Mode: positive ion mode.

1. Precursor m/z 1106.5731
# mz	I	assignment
85.029	19	C4H5O2+
91.039	16	C3H7O3+
97.029	12	C5H5O2+
103.039	4
127.039	28	C6H7O3+
141.018	28	C6H5O4+
145.049	42	C6H9O4+
149.132	4
159.028	14	C6H7O5+
163.060	100	C6H11O5+
257.190	5	C18H25O+
303.072	4	C12H15O9+
321.081	11	C12H17O10+
339.091	15	C12H19O11+
391.333	10
409.345	35	C29H45O+
636.009	4
799.948	3
Interpretation: [M+NH4]+ of C53H84O23; a weak lead is Stipuleanoside r2, CC1(C)CCC2(C(=O)OC3OC(CO)C(O)C(O)C3O)CCC3(C)C(=CCC4C5(C)CCC(OC6OC(C(=O)O)C(OC7OC(CO)C(O)C7O)C(OC7OC(CO)C(O)C(O)C7O)C6O)C(C)(C)C5CCC43C)C2C1 or something close to it. Likely class: Prenol lipids. (p = 0.53). tR 7.1 min.
Possible structures for C53H84O23 [M+NH4]+ (probability): Pseudo-ginsenoside-RI3, CC1(C)CCC2(C(=O)OC3OCC(O)C(O)C3O)CCC3(C)C(=CCC4C5(C)CCC(OC6OC(COC7OC(C(=O)O)C(O)C(O)C7OC7OC(CO)C(O)C(O)C7O)C(O)C(O)C6O)C(C)(C)C5CCC43C)C2C1, p=0.07 | Stipuleanoside r2, CC1(C)CCC2(C(=O)OC3OC(CO)C(O)C(O)C3O)CCC3(C)C(=CCC4C5(C)CCC(OC6OC(C(=O)O)C(OC7OC(CO)C(O)C7O)C(OC7OC(CO)C(O)C(O)C7O)C6O)C(C)(C)C5CCC43C)C2C1, p=0.03 | other, p=0.90

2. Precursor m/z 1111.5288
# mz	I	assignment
225.230	5
259.782	4
275.030	4
365.104	95
577.935	4
685.177	100	C24H38NaO21+
745.537	6	C46H74NaO6+
745.656	9
1111.530	90	C53H84NaO23+ (precursor)
Interpretation: Best ion formula, uncertain: C53H84NaO23+. (p = 0.63). tR 7.2 min.
Possible structures for C53H84O23 [M+Na]+ (probability): Kalopanax-Saponin F, CC1(C)CCC2(C(=O)OC3OC(CO)C(O)C(O)C3O)CCC3(C)C(=CCC4C5(C)CCC(OC6OC(C(=O)O)C(O)C(OC7OC(CO)C(O)C(O)C7O)C6OC6OCC(O)C(O)C6O)C(C)(C)C5CCC43C)C2C1, p=0.08 | Stipuleanoside r2, CC1(C)CCC2(C(=O)OC3OC(CO)C(O)C(O)C3O)CCC3(C)C(=CCC4C5(C)CCC(OC6OC(C(=O)O)C(OC7OC(CO)C(O)C7O)C(OC7OC(CO)C(O)C(O)C7O)C6O)C(C)(C)C5CCC43C)C2C1, p=0.06 | CC1(C)CCC2(C(=O)O)CCC3(C)C(=CCC4C5(C)CCC(OC6OC(CO)C(O)C(OC7OC(CO)C(O)C(O)C7O)C6OC6OC(C(=O)O)C(O)C(O)C6OC6OCC(O)C(O)C6O)C(C)(C)C5CCC43C)C2C1 (in silico), p=0.05 | Araloside C, CC1(C)CCC2(C(=O)OC3OC(CO)C(O)C(O)C3O)CCC3(C)C(=CCC4C5(C)CCC(OC6OC(C(=O)O)C(OC7OCC(O)C(OC8OC(CO)C(O)C(O)C8O)C7O)C(O)C6O)C(C)(C)C5CCC43C)C2C1, p=0.05 | CC1(C)CCC2(C(=O)OC3OC(CO)C(O)C(O)C3O)CCC3(C)C(=CCC4C5(C)CCC(OC6OC(C(=O)O)C(O)C(OC7OCC(O)C(O)C7O)C6OC6OC(CO)C(O)C(O)C6O)C(C)(C)C5CCC43C)C2C1, p=0.03 | other, p=0.73

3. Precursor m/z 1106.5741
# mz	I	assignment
85.029	23	C4H5O2+
91.039	15	C3H7O3+
97.029	15	C5H5O2+
127.039	32	C6H7O3+
141.018	28	C6H5O4+
145.049	41	C6H9O4+
159.029	12	C6H7O5+
163.060	100	C6H11O5+
177.039	5	C6H9O6+
253.975	5
321.080	11
339.091	13	C22H13NO3+•
391.337	12	C29H43+
409.346	22	C29H45O+
Interpretation: [M+NH4]+ of C53H84O23; a weak lead is Stipuleanoside r2, CC1(C)CCC2(C(=O)OC3OC(CO)C(O)C(O)C3O)CCC3(C)C(=CCC4C5(C)CCC(OC6OC(C(=O)O)C(OC7OC(CO)C(O)C7O)C(OC7OC(CO)C(O)C(O)C7O)C6O)C(C)(C)C5CCC43C)C2C1 or something close to it. Likely class: Prenol lipids. (p = 0.53). tR 7.2 min.
Possible structures for C53H84O23 [M+NH4]+ (probability): Pseudo-ginsenoside-RI3, CC1(C)CCC2(C(=O)OC3OCC(O)C(O)C3O)CCC3(C)C(=CCC4C5(C)CCC(OC6OC(COC7OC(C(=O)O)C(O)C(O)C7OC7OC(CO)C(O)C(O)C7O)C(O)C(O)C6O)C(C)(C)C5CCC43C)C2C1, p=0.07 | Stipuleanoside r2, CC1(C)CCC2(C(=O)OC3OC(CO)C(O)C(O)C3O)CCC3(C)C(=CCC4C5(C)CCC(OC6OC(C(=O)O)C(OC7OC(CO)C(O)C7O)C(OC7OC(CO)C(O)C(O)C7O)C6O)C(C)(C)C5CCC43C)C2C1, p=0.03 | other, p=0.90

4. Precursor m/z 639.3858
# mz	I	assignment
56.028	4
86.097	12	C5H12N+
167.117	29	C9H15N2O+
185.128	9	C9H17N2O2+
195.112	50	C10H15N2O2+
289.094	6	C13H13N4O4+
300.967	6
308.196	100
337.360	8
337.397	17
379.233	90	C19H31N4O4+
442.692	6
460.427	6
492.316	19	C25H42N5O5+
629.468	8
Interpretation: Best ion formula, uncertain: C34H51N6O6+. Likely class: Carboxylic acids and derivatives. (p = 0.82). tR 7.2 min.

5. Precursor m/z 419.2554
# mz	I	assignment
57.071	5	C4H9+
69.070	11	C5H9+
81.070	14	C6H9+
83.086	9	C6H11+
85.101	5	C6H13+
95.086	18	C7H11+
97.101	10	C7H13+
98.984	17	H4O4P+
109.101	10	C8H13+
111.081	7	C7H11O+
111.117	7	C8H15+
121.101	7	C9H13+
123.117	6	C9H15+
135.116	12	C10H15+
155.010	100	C3H8O5P+
247.241	11	C18H31+
265.251	20
349.215	6	C17H34O5P+ (loss of C4H6O)
Interpretation: [M+H]+ of C21H39O6P; a weak lead is CPA(18:1(9Z)/0:0), CCCCCCCCC=CCCCCCCCC(=O)OCC1COP(=O)(O)O1 or something close to it. Likely class: Glycerophospholipids. (p = 0.50). tR 7.2 min.

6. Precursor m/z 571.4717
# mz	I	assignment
55.055	16	C4H7+
57.070	10	C4H9+
67.055	15	C5H7+
69.070	34	C5H9+
79.055	10	C6H7+
81.070	15	C6H9+
83.086	37	C6H11+
93.070	24	C7H9+
95.086	19	C7H11+
97.101	30	C7H13+
107.086	18	C8H11+
109.101	9	C8H13+
111.117	14	C8H15+
119.085	10	C9H11+
121.101	21	C9H13+
133.101	8	C10H13+
135.116	16	C10H15+
571.470	100	C37H63O4+ (precursor)
Interpretation: Best ion formula, uncertain: C37H63O4+. tR 7.2 min.

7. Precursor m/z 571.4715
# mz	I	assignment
55.055	16	C4H7+
57.071	15	C4H9+
67.055	16	C5H7+
69.070	31	C5H9+
71.086	9	C5H11+
79.055	17	C6H7+
81.070	23	C6H9+
83.086	30	C6H11+
93.070	26	C7H9+
95.086	14	C7H11+
97.101	33	C7H13+
107.086	10	C8H11+
109.102	9	C8H13+
111.117	16	C8H15+
119.085	8	C9H11+
121.101	16	C9H13+
135.117	13	C10H15+
571.471	100	C37H63O4+ (precursor)
Interpretation: Best ion formula, uncertain: C37H63O4+. tR 7.2 min.

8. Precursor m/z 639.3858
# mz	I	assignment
86.097	13	C5H12N+
167.118	21	C9H15N2O+
185.128	9	C9H17N2O2+
195.112	54	C10H15N2O2+
204.869	5
280.202	7	C15H26N3O2+
308.196	100
379.233	84	C19H31N4O4+
492.315	17	C32H38N5+
Interpretation: Best ion formula, uncertain: C34H51N6O6+. Likely class: Carboxylic acids and derivatives. (p = 0.82). tR 7.2 min.

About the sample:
Species: Camellia japonica
Acquired on: Orbitrap Fusion
This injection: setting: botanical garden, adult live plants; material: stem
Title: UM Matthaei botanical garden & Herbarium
